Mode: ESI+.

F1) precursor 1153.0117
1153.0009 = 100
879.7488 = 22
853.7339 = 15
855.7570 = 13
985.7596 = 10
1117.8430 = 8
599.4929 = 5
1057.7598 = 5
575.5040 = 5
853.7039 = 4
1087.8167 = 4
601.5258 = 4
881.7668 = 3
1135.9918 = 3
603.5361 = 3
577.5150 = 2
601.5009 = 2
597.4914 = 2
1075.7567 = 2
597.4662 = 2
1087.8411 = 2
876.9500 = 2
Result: Composition C73H134NO8+; not identified further. This scan alone may not settle the call. Eluted at 11.1 min.

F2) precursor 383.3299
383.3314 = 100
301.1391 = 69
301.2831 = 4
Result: Ion formula probably C27H43O+. This spectrum alone may not be enough to confirm it. Eluted at 11.1 min.

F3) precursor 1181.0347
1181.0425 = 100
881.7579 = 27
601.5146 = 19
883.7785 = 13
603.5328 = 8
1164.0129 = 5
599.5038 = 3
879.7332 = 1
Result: Ion formula probably C75H138NO8+. Class: Glycerolipids. Eluted at 11.2 min.
Peaks: 1181.0425: C75H138NO8+ (precursor); 1164.0129: C75H135O8+ loss of NH3; 883.7785: C57H103O6+; 881.7579: C57H101O6+

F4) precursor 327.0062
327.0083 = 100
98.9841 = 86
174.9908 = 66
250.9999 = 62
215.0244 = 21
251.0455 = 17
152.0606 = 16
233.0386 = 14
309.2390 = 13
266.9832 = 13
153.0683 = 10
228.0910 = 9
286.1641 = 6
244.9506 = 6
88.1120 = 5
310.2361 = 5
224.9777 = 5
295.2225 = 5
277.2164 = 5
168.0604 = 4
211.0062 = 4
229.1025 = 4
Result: C9H19Cl3O4P+; most likely C9H18Cl3O4P as [M+H]+. No structure assigned. Class: Organic phosphoric acids and derivatives. Eluted at 11.8 min.
Peaks: 327.0083: C9H19Cl3O4P+ (precursor); 174.9908: C3H9ClO4P+
Candidates for C9H18Cl3O4P [M+H]+, with the chance of each: 0.29 Tris(1-chloro-2-propyl)phosphate, CC(CCl)OP(=O)(OC(C)CCl)OC(C)CCl; 0.03 Tris(3-chloropropyl) phosphate, O=P(OCCCCl)(OCCCCl)OCCCCl; 0.68 none of these

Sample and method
Organism: Mus musculus
Time: 16 weeks of age
Treatment: high-fat diet plus streptozotocin
Material: sciatic nerve
Strain: C57BL/6
Dataset: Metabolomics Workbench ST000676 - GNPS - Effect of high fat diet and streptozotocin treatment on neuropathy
